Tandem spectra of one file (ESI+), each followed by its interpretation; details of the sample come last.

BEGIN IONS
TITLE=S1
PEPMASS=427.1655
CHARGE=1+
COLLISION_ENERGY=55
61.0111 5
65.9560 5
81.0705 6 C6H9+
118.0653 6 C8H8N+ (piece *c1c[nH]c2ccccc12)
132.0811 8 C9H10N+ (piece *Cc1c[nH]c2ccccc12)
144.0810 4 C10H10N+
146.0602 28 C9H8NO+
159.0917 15 C10H11N2+ tryptophan immonium
170.0601 4 C11H8NO+
178.0778 48 C14H10+•
179.0857 100 C14H11+ (piece *CC1c2ccccc2-c2ccccc21)
180.0891 10
188.0706 13 C11H10NO2+ (piece *C(Cc1c[nH]c2ccccc12)C(=O)O)
190.0325 4
198.9915 7
211.9595 4
213.0066 7
214.9861 14
229.0019 21
232.9968 9
338.3635 4
386.6927 4
END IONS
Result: Likely O=C(NC(Cc1c[nH]c2ccccc12)C(=O)O)OCC1c2ccccc2-c2ccccc21 (C26H22N2O4, [M+H]+). Class: Fluorenes. (p = 0.86). Retention 13.1 min.
Ranked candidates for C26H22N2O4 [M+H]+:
- O=C(NC(Cc1c[nH]c2ccccc12)C(=O)O)OCC1c2ccccc2-c2ccccc21, p=0.86
- something else, p=0.14

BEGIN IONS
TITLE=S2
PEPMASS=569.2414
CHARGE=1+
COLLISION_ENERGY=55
57.0707 9 C4H9+
59.0219 7
63.9631 7
81.0705 16 C6H9+
102.0918 12 C5H12NO+
161.1364 7
178.0780 64 C14H10+•
179.0858 100 C14H11+
180.0886 7
240.9837 16
254.9621 14
256.9786 12
304.8764 70
311.2943 18
373.3109 7
472.8902 7
507.0607 8
END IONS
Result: Ion C35H34N2NaO4+, likely [M+Na]+ of C35H34N2O4; structure open. Another ion of the same compound would help confirm this. (p = 0.81). Retention 13.1 min.

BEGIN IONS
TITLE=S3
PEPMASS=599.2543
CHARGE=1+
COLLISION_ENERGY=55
91.0548 2
93.0704 4
103.0548 2
121.0651 31 C8H9O+
122.0686 1
164.0708 11 C9H10NO2+
178.0779 39 C14H10+•
179.0857 100 C14H11+
180.0891 7
END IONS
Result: Ion formula probably C38H35N2O5+. (p = 0.66). Retention 13.1 min.
Ranked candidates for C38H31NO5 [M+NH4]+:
- O=C(NCCc1ccc(OC(=O)OCC2c3ccccc3-c3ccccc32)cc1)OCC1c2ccccc2-c2ccccc21 (in silico), p=0.13
- something else, p=0.87

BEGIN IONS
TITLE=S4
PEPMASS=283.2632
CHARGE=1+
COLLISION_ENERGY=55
55.0551 57 C4H7+
57.0708 50 C4H9+
67.0551 34 C5H7+
69.0706 100 C5H9+
70.0555 21
70.8973 20
79.0551 23 C6H7+
81.0706 41 C6H9+
83.0863 46 C6H11+
93.0703 37 C7H9+
95.0862 51 C7H11+
97.0653 29 C6H9O+
107.0860 28 C8H11+
115.9853 18
121.1015 22 C9H13+
134.0966 42
138.1313 19
END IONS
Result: Ion C18H35O2+, likely [M+H]+ of C18H34O2; structure open. Class: Fatty Acyls. (p = 0.76). Retention 13.1 min.

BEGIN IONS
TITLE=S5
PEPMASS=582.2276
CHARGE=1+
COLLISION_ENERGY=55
55.9949 1
66.0371 1
70.9389 1
91.0548 3
93.0704 4 C7H9+
95.0496 2
103.0545 3
107.0861 1
121.0652 40 C8H9O+
146.0600 1
147.0810 1
164.0709 11 C9H10NO2+
178.0780 57 C14H10+•
179.0858 100 C14H11+
180.0892 6
191.1569 1
209.2181 1
229.1019 1
304.8754 4
508.6173 1
512.2108 1
577.1801 1
END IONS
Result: Ion C38H32NO5+, likely [M+H]+ of C38H31NO5; structure open. Class: Fluorenes. (p = 0.77). Retention 13.1 min.

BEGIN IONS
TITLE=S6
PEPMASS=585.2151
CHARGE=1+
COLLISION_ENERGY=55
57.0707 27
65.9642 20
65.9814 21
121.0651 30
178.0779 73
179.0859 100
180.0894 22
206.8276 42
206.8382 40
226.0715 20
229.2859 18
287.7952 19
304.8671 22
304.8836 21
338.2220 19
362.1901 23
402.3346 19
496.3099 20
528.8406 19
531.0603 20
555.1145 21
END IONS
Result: Ion formula probably C35H34KN2O4+. Another ion of the same compound would help confirm this. Retention 13.1 min.

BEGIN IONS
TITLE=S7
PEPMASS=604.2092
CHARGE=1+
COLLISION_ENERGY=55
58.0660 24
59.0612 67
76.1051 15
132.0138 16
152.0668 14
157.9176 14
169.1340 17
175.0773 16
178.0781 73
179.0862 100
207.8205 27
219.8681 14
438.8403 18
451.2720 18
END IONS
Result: Ion formula probably C38H31NNaO5+. Another ion of the same compound would help confirm this. Some main peaks are unassigned, so the spectrum may be mixed. Retention 13.2 min.

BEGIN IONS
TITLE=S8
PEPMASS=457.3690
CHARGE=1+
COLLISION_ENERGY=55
65.8855 27
65.9026 24
67.0549 25 C5H7+
81.0708 32 C6H9+
93.0706 62 C7H9+
95.0861 100 C7H11+
105.0705 26 C8H9+
107.0861 82 C8H11+
109.1016 46 C8H13+
119.0858 92 C9H11+
121.1016 72 C9H13+
133.1013 53 C10H13+
135.1168 38 C10H15+
147.1170 43 C11H15+
161.1327 34 C12H17+
163.1482 33 C12H19+
175.1487 28 C13H19+
178.0783 36 C14H10+•
179.0863 31 C14H11+
189.1641 94 C14H21+
203.1798 57 C15H23+
323.9934 23
END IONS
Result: Ion C30H49O3+, likely [M+H]+ of C30H48O3; structure open. Class: Prenol lipids. (p = 0.86). Retention 13.2 min.
Ranked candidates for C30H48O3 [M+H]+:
- Oleanolic acid, CC1(C)CCC2(C(=O)O)CCC3(C)C(=CCC4C5(C)CCC(O)C(C)(C)C5CCC43C)C2C1, p=0.40
- Katonic acid, CC1(C(=O)O)CCC2(C)CCC3(C)C(=CCC4C5(C)CCC(O)C(C)(C)C5CCC43C)C2C1, p=0.13
- Betulinic Acid, C=C(C)C1CCC2(C(=O)O)CCC3(C)C(CCC4C5(C)CCC(O)C(C)(C)C5CCC43C)C12, p=0.07
- 28-oxoallobetulin, CC1(C)CCC23CCC4(C)C(CCC5C6(C)CCC(O)C(C)(C)C6CCC54C)C2C1OC3=O, p=0.06
- Ursolic acid, CC1CCC2(C(=O)O)CCC3(C)C(=CCC4C5(C)CCC(O)C(C)(C)C5CCC43C)C2C1C, p=0.05
- something else, p=0.29

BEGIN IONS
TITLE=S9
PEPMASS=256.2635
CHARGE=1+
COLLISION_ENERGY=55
53.0030 8
55.0551 14 C4H7+
57.0343 6 C3H5O+
57.0707 57 C4H9+
58.0755 5
67.0551 8 C5H7+
69.0706 20 C5H9+
71.0499 9 C4H7O+
71.0862 18 C5H11+
74.0609 25 C3H8NO+
81.0706 10 C6H9+
83.0862 8 C6H11+
88.0763 87 C4H10NO+
95.0862 12 C7H11+
97.1018 6 C7H13+
102.0919 50 C5H12NO+
109.1015 5 C8H13+
116.1074 16 C6H14NO+
120.0809 8
130.0652 5
171.9385 5
256.2636 100 C16H34NO+ precursor
END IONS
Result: Likely Palmitamide, CCCCCCCCCCCCCCCC(N)=O or a close isomer (C16H33NO, [M+H]+). Class: Fatty Acyls. (p = 0.86). Retention 13.2 min.
Ranked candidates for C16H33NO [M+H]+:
- Palmitamide, CCCCCCCCCCCCCCCC(N)=O, p=0.86
- something else, p=0.14

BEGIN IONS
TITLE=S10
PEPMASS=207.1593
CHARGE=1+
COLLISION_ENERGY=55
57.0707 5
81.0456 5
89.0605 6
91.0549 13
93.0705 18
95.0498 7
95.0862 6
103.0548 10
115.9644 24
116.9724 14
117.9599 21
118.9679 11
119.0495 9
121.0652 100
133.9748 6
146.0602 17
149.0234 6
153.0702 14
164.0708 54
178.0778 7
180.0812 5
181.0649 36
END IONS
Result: Ion formula probably C10H23O4+. This spectrum alone may not be enough to confirm it. Some main peaks are unassigned, so the spectrum may be mixed. Retention 13.2 min.

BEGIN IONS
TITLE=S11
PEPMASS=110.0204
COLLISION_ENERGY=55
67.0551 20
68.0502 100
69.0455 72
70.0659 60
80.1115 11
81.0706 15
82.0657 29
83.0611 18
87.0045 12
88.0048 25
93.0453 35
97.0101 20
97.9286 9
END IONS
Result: No confident formula. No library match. The spectrum may be mixed. Retention 13.2 min.

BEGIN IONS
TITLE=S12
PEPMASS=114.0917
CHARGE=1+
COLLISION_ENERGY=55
55.0551 4 C4H7+ loss of C2H5NO
56.0504 2 C3H6N+ loss of C3H6O
67.0550 2 C5H7+ loss of CH5NO
68.0503 1 C4H6N+ loss of C2H6O
69.0706 10 C5H9+ loss of CH3NO
70.0659 3 C4H8N+ loss of C2H4O
71.0500 1
72.0815 8 C4H10N+ loss of C2H2O
72.9379 31
76.9993 1
79.0549 16 C6H7+ loss of H2O + NH3
83.9662 1
86.0969 2 C5H12N+ loss of CO
90.9483 19
91.0581 1
96.0814 12 C6H10N+ loss of H2O
97.0654 5 C6H9O+ loss of NH3
97.0767 1
97.0848 1
98.0607 3 C5H8NO+ loss of CH4
108.9587 4
114.0917 100 C6H12NO+ precursor
END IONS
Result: Ion C6H12NO+, likely [M+H]+ of C6H11NO; structure open. (p = 0.76) The spectrum may be mixed. Retention 13.2 min.
Ranked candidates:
- Caprolactam, OC1=NCCCCC1 as [M+H]+, p=0.12
- Aminocaproic acid, NCCCCCC(=O)O as [M+H-H2O]+, p=0.04
- Leucine, CC(C)CC(N)C(=O)O as [M+H-H2O]+, p=0.04
- 3-iminohexan-2-one, CCCC(=N)C(C)=O as [M+H]+, p=0.03
- something else, p=0.77

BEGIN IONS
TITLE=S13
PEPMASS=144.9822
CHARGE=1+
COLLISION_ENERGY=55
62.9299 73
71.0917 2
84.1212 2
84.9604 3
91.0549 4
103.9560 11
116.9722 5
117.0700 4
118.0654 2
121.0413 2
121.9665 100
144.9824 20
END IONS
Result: Likely inorganic or metal-containing ion. (p = 0.80). Retention 13.2 min.

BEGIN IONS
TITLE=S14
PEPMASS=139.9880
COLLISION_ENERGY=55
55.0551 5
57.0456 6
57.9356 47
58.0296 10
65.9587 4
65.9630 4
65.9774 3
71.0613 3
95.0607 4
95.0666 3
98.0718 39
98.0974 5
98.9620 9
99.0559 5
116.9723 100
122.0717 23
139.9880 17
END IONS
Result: No confident formula. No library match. Retention 13.2 min.

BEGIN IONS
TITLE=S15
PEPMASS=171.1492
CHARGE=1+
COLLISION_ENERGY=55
55.0551 24 C4H7+
65.9205 4
65.9961 5
69.0706 9 C5H9+
72.0452 100 C3H6NO+ loss of C6H13N
72.0815 7 C4H10N+ loss of C5H9NO
83.0862 30 C6H11+ loss of C3H8N2O
89.0715 47 C3H9N2O+ loss of C6H10
92.0501 12 C6H6N+ loss of C3H13NO
93.0547 5
93.0577 23 C6H7N+•
148.9774 10
171.1495 16 C9H19N2O+ precursor
END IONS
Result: Ion C9H19N2O+, likely [M+H]+ of C9H18N2O; structure open. (p = 0.87). Retention 13.2 min.
Ranked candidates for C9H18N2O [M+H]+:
- 3-Cyclohexyl-1,1-dimethylurea, CN(C)C(=O)NC1CCCCC1, p=0.13
- something else, p=0.87

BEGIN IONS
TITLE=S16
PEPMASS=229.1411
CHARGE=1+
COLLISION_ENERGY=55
55.0552 63 C4H7+
67.0550 78 C5H7+
69.0706 50 C5H9+
81.0704 77 C6H9+
83.0861 82 C6H11+
95.0861 100 C7H11+
109.1016 85 C8H13+
110.0716 47
119.0181 42
127.9875 42
187.0985 46
208.9775 57
229.1416 93 C10H22NaO4+ precursor
END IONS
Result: Ion formula probably C10H22NaO4+. (p = 0.51). Retention 13.2 min.

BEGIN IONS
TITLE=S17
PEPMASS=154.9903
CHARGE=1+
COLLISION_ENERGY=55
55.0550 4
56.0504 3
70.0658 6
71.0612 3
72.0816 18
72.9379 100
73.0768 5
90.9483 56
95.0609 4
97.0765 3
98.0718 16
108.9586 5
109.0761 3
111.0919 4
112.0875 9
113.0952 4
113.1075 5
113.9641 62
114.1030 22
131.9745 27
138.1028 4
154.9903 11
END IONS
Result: No confident formula. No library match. Retention 13.2 min.

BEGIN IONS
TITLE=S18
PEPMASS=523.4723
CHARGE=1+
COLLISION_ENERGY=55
55.0551 27 C4H7+
57.0707 100 C4H9+
61.0548 6
67.0550 47 C5H7+
69.0706 38 C5H9+
71.0863 56 C5H11+
79.0550 7 C6H7+
81.0705 73 C6H9+
83.0862 22 C6H11+
85.1017 18 C6H13+
95.0861 89 C7H11+
109.1016 25 C8H13+
123.1175 7 C9H15+
157.8335 6
164.0454 6
178.0780 21
179.0857 41
212.7865 7
262.7590 6
425.2993 7
END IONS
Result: Ion C33H63O4+, likely [M+H-H2O]+ of C33H64O5; structure open. Class: Glycerolipids. A better scan would help confirm this. (p = 0.88). Retention 13.2 min.

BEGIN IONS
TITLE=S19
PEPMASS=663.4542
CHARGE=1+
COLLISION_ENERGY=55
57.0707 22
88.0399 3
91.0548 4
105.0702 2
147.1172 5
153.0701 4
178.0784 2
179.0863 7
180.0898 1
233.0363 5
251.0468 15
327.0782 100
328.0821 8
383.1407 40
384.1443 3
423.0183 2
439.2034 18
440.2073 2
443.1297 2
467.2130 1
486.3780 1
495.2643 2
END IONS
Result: Ion C42H64O4P+, likely [M+H]+ of C42H63O4P; structure open. Retention 13.2 min.

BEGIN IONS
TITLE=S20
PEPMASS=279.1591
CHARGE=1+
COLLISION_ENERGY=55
55.0551 7 C4H7+
57.0707 8 C4H9+
67.0550 14 C5H7+
69.0706 5 C5H9+
70.0659 5
71.9537 4
78.9988 4
79.0551 6 C6H7+
81.0705 17 C6H9+
83.0862 4 C6H11+
93.0705 5 C7H9+
95.0860 15 C7H11+
109.1015 6 C8H13+
114.0919 5
120.0432 4
121.0286 7 C7H5O2+
121.1015 4 C9H13+
149.0235 100 C8H5O3+
187.9250 5
267.2590 5
END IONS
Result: Ion C16H23O4+, likely [M+H]+ of C16H22O4; structure open. Class: Benzene and substituted derivatives. (p = 0.95). Retention 13.2 min.
Ranked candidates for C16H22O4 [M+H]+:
- Dibutyl phthalate, CCCCOC(=O)c1ccccc1C(=O)OCCCC, p=0.30
- Diisobutyl phthalate, CC(C)COC(=O)c1ccccc1C(=O)OCC(C)C, p=0.08
- something else, p=0.62

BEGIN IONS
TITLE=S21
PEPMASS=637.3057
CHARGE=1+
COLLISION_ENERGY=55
55.0551 10 C4H7+
57.0707 52 C4H9+
65.0393 10 C5H5+
83.0498 100 C5H7O+
91.0548 19 C7H7+
98.9847 10 H4O4P+
105.0703 13 C8H9+
117.0703 9 C9H9+
119.0858 11 C9H11+
132.0934 9
141.0701 23 C11H9+
147.1169 88 C11H15+
151.0156 20 C4H8O4P+
159.0805 19 C11H11O+
163.0157 13 C5H8O4P+
169.0761 9
175.0156 28 C6H8O4P+
179.0857 11 C14H11+
227.0473 17 C10H12O4P+
239.0467 18 C11H12O4P+
337.0237 87
393.0866 9 C15H23O8P2+
END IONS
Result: Ion formula probably C33H51O8P2+. (p = 0.66). Retention 13.2 min.
Ranked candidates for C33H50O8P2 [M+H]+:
- CC(C)(C)c1ccc(OP2(=O)OCC3(CO2)COP(=O)(Oc2ccc(C(C)(C)C)cc2C(C)(C)C)OC3)c(C(C)(C)C)c1, p=0.49
- something else, p=0.51

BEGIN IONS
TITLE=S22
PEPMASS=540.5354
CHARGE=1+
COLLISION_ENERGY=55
57.0707 87 C4H9+
61.0755 29
70.0659 56
71.0862 36 C5H11+
80.9428 26
81.0705 44 C6H9+
88.0763 89
102.0918 61
165.0702 25
178.9317 24
179.0863 27
203.7570 23
250.9145 23
253.3064 25
256.2639 63 C16H34NO+
283.2632 65 C18H35O2+
311.2941 100
472.1284 25
END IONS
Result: The ion is C34H70NO3+. (p = 0.99). Retention 13.2 min.

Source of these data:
Organism: Bacteroides thetaiotaomicron
Instrument: Thermo Q-Exactive HF
Material: microbial cells
Time: 24 h
Treatment: 13C-labelled inulin tracer
Method: Fmoc-derivatization-LC-HRMS
Strain: ATCC 29148
Study: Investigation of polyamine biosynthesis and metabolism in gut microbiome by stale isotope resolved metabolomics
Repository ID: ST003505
